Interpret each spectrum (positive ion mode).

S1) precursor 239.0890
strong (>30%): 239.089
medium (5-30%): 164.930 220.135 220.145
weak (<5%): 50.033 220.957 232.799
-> Best ion formula, uncertain: C10H16NaO5+. Another ion of the same compound would help confirm this. Retention 5.9 min.

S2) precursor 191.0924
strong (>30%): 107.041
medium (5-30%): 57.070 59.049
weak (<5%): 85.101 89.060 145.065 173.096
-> Precursor loses C5H8O4 to 59.049. By mass alone: 59.049 C3H7O+, 57.070 C4H9+. No confident formula. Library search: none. Retention 5.9 min.

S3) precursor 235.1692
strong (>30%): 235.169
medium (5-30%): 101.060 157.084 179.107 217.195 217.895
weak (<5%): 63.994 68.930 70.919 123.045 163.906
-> Likely formula C15H22O2 ([M+H]+, ion C15H23O2+). Retention 5.9 min.

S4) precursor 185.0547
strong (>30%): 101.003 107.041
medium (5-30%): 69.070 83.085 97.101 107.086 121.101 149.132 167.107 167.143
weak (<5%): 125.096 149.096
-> No confident formula. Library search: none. Retention 5.9 min.

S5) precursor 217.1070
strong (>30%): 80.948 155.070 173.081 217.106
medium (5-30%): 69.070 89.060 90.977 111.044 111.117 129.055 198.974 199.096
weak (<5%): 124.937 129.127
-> Likely formula C10H16O5 ([M+H]+, ion C10H17O5+). Confidence 0.80. Retention 5.9 min.
Annotated peaks: m/z 69.070 C5H9+; m/z 89.060 C4H9O2+; m/z 111.044 C6H7O2+; m/z 111.117 C8H15+; m/z 129.055 C6H9O3+ (loss of C4H8O2); m/z 129.127 C8H17O+ (loss of C2O4); m/z 155.070 C8H11O3+ (loss of C2H6O2); m/z 173.081 C8H13O4+ (loss of C2H4O); m/z 199.096 C10H15O4+ (loss of H2O); m/z 217.106 precursor
Candidates, with the chance of each: Lactone G (AA-DEG), O=C1CCCCC(=O)OCCOCCO1 as [M+H]+: 0.47; bis(2-hydroxyethyl) hexanedioate, O=C(CCCCC(=O)OCCO)OCCO as [M+H-H2O]+: 0.08; not listed: 0.45

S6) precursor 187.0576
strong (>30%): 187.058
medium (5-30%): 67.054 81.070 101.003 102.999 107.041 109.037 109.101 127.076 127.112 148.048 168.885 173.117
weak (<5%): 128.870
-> Best ion formula, uncertain: C6H12NaO5+. Another ion of the same compound would help confirm this. Retention 5.9 min.

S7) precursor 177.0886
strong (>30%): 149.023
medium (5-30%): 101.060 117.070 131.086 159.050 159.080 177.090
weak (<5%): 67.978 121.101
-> The ion is C9H14NaO2+. Another ion of the same compound would help confirm this. Retention 5.9 min.

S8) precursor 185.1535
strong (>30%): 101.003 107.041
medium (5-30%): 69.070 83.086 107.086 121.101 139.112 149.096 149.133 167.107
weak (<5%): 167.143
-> Likely formula C11H20O2 ([M+H]+, ion C11H21O2+). Retention 6.0 min.

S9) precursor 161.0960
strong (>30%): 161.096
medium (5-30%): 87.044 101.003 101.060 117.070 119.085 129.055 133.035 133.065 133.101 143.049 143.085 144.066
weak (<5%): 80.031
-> Best ion formula, uncertain: C11H13O+. May be an in-source fragment. Retention 6.0 min.

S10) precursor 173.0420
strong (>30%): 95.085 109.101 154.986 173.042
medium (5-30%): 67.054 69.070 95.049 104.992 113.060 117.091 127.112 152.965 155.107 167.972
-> No confident formula. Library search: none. Retention 6.0 min.

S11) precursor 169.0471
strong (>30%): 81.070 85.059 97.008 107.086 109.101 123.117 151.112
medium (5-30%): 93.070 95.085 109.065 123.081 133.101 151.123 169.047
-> Best ion formula, uncertain: C6H10NaO4+. Much of the strong signal is not assigned to this ion. Retention 6.0 min.

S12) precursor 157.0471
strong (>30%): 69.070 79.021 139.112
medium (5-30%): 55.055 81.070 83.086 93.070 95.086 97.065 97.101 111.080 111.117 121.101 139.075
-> Best ion formula, uncertain: C5H10NaO4+. Much of the strong signal is not assigned to this ion. Retention 6.0 min.

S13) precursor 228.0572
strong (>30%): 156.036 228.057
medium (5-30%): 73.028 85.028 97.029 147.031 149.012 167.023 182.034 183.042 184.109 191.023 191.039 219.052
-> By mass alone: 73.028 C3H5O2+. No confident formula. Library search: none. Retention 6.0 min.

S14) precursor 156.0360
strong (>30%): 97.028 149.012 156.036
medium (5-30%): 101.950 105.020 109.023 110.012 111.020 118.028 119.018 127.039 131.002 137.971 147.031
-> No confident formula. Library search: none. Retention 6.0 min.

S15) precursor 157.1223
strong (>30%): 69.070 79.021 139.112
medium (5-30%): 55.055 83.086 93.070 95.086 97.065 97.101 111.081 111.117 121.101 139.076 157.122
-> Likely formula C9H16O2 ([M+H]+, ion C9H17O2+). Confidence 0.95. Retention 6.1 min.
Annotated peaks: m/z 55.055 C4H7+; m/z 69.070 C5H9+ (loss of C4H8O2); m/z 83.086 C6H11+ (loss of C3H6O2); m/z 93.070 C7H9+ (loss of C2H8O2); m/z 95.086 C7H11+ (loss of C2H6O2); m/z 97.065 C6H9O+ (loss of C3H8O); m/z 97.101 C7H13+ (loss of C2H4O2); m/z 111.081 C7H11O+ (loss of C2H6O); m/z 111.117 C8H15+ (loss of CH2O2); m/z 139.112 C9H15O+ (loss of H2O); m/z 157.122 precursor
Candidates for C9H16O2 [M+H]+, with the chance of each: Delta-nonalactone, CCCCC1CCCC(=O)O1: 0.10; not listed: 0.90

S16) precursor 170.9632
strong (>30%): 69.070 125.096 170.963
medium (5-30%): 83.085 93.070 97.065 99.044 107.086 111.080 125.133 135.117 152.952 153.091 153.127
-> Reads as metal adduct ion. This scan alone may not settle the call. Confidence 0.79. Retention 6.1 min.

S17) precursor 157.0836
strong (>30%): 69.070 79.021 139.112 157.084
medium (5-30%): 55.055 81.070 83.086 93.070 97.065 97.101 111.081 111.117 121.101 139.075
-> Likely formula C6H14O3 ([M+Na]+, ion C6H14NaO3+). Much of the strong signal is not assigned to this ion. Retention 6.1 min.

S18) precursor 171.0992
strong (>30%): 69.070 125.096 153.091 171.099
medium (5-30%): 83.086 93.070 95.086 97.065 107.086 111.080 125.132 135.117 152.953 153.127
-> By mass alone: 97.065 C6H9O+. No confident formula. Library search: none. Retention 6.1 min.

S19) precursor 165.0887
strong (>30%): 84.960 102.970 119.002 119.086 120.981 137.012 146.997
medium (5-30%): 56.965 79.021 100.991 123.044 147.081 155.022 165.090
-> No confident formula. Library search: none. Retention 6.1 min.

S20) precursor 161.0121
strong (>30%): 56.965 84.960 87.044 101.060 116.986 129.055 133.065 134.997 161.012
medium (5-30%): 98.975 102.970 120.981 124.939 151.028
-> Reads as calcium adduct ion (CaC4H9O4+). Confidence 0.56. Retention 6.1 min.

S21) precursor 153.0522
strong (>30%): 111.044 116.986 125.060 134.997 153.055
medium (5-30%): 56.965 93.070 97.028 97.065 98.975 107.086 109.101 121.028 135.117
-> The ion is C8H9O3+. Much of the strong signal is not assigned to this ion. Retention 6.1 min.

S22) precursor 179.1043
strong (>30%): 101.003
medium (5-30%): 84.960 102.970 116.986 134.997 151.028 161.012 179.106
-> The ion is C9H16NaO2+. Another ion of the same compound would help confirm this. Much of the strong signal is not assigned to this ion. Retention 6.1 min.

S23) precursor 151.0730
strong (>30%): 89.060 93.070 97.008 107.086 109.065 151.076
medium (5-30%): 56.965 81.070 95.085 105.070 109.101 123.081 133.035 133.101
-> Likely formula C9H10O2 ([M+H]+, ion C9H11O2+). Confidence 0.75. Retention 6.1 min.
Annotated peaks: m/z 81.070 C6H9+ (loss of C3H2O2); m/z 93.070 C7H9+ (loss of C2H2O2); m/z 95.085 C7H11+ (loss of C2O2); m/z 105.070 C8H9+ (loss of CH2O2); m/z 107.086 C8H11+ (loss of CO2); m/z 109.065 C7H9O+ (loss of C2H2O); m/z 123.081 C8H11O+ (loss of CO); m/z 151.076 precursor

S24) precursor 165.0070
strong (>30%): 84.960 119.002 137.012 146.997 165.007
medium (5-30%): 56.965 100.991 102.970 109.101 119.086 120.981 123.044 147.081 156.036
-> Reads as calcium adduct ion (CaC3H9O5+). Confidence 0.71. Retention 6.1 min.

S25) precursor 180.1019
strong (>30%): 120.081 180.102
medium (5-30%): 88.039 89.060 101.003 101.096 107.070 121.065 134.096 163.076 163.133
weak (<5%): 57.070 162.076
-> [M+H]+ of C10H13NO2; a weak lead is Methyl l-phenylalaninate, COC(=O)C(N)Cc1ccccc1 or something close to it. Confidence 0.59. Retention 6.1 min.
Annotated peaks: m/z 57.070 C4H9+; m/z 88.039 C3H6NO2+ (loss of C7H8); m/z 120.081 C8H10N+ (loss of C2H4O2); m/z 121.065 C8H9O+ (loss of C2H5NO); m/z 134.096 C9H12N+ (loss of CH2O2); m/z 163.076 C10H11O2+ (loss of NH3); m/z 180.102 precursor
Candidates for C10H13NO2 [M+H]+, with the chance of each: Methyl l-phenylalaninate, COC(=O)C(N)Cc1ccccc1: 0.35; not listed: 0.65

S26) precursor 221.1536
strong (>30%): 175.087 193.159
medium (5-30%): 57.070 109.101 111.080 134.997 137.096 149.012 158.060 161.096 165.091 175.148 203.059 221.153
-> Likely formula C14H20O2 ([M+H]+, ion C14H21O2+). Retention 6.1 min.

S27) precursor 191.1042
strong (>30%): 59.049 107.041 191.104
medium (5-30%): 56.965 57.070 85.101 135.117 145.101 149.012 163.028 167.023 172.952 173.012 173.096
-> Best ion formula, uncertain: C10H16NaO2+. This scan alone may not settle the call. Retention 6.2 min.

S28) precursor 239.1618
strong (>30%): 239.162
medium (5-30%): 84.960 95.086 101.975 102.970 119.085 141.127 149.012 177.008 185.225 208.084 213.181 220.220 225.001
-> Best ion formula, uncertain: C12H24NaO3+. Another ion of the same compound would help confirm this. Retention 6.2 min.

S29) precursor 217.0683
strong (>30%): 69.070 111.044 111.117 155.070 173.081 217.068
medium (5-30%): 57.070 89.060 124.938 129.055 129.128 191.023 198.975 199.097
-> Best ion formula, uncertain: C7H14NaO6+. This spectrum alone may not be enough to confirm it. Retention 6.2 min.

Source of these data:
Listed for the study as a whole: Synechococcus, environmental samples
Acquired on: Q Exactive HF
Preparation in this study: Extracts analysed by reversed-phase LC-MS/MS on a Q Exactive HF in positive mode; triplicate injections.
Sample metadata: material: algae extract; method: positive mode LC-MS/MS, Q Exactive HF
Study: DOM Interlab-LCMS 2021 - Lab24
Repository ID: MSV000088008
